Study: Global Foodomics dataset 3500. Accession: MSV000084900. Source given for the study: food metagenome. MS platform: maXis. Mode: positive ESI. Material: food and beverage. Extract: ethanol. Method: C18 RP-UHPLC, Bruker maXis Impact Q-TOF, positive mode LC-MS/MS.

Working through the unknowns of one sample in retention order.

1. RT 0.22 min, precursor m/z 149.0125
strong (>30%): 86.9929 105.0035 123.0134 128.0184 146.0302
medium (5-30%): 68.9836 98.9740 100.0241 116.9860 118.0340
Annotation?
Losses from the precursor: CH4O to 116.9860.

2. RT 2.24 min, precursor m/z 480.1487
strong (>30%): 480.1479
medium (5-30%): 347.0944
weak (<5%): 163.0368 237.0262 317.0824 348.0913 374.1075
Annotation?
[M+Na]+ of C20H27NO11; probably amygdalin, N#CC(OC1OC(COC2OC(CO)C(O)C(O)C2O)C(O)C(O)C1O)c1ccccc1 or a near isomer. Likely class: Organooxygen compounds. Estimated probability 0.87.
Peaks: 480.1479 = C20H27NNaO11+ precursor; 374.1075 = C15H20NO10+ (C5H7NaO lost); 348.0913 = C13H18NO10+ (C7H9NaO lost); 347.0944 = C12H20NaO10+ (C8H7NO lost); 237.0262 = C10H7NO6+•; 163.0368 = C7H8NaO3+
Candidates for C20H27NO11 [M+Na]+, with the chance of each: amygdalin, N#CC(OC1OC(COC2OC(CO)C(O)C(O)C2O)C(O)C(O)C1O)c1ccccc1 (13%); not listed (87%)

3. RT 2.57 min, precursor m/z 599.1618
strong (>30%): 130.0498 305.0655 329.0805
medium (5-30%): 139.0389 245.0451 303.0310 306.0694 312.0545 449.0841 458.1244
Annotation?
Ion C26H31O16+, likely [M+H]+ of C26H30O16; structure open. This scan alone may not settle the call. Estimated probability 0.86.
Peaks: 329.0805 = C21H13O4+; 305.0655 = C15H13O7+; 245.0451 = C13H9O5+; 139.0389 = C7H7O3+
Candidates for C26H30O16 [M+H]+, with the chance of each: O=C1C(OC2OC(COC3OCC(O)C(O)C3O)C(O)C(O)C2O)=C(c2ccc(O)c(O)c2)OC2C=C(O)C=C(O)C12 (11%); OCC1OC(OC2=Cc3c(O)cc(O)cc3OC2c2cc(O)c(O)c(O)c2)C(OC2OCC(O)C(O)C2O)C(O)C1O (9%); not listed (80%)

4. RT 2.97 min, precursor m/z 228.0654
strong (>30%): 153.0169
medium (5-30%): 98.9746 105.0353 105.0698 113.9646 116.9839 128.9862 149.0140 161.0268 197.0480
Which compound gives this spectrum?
Ion formula probably C13H10NO3+. This ion alone may not settle the call. Some main peaks are unassigned, so the spectrum may be mixed.

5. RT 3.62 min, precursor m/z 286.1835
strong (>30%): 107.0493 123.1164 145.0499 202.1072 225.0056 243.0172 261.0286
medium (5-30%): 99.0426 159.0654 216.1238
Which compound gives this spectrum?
Small ions: 123.1164 C9H15+.
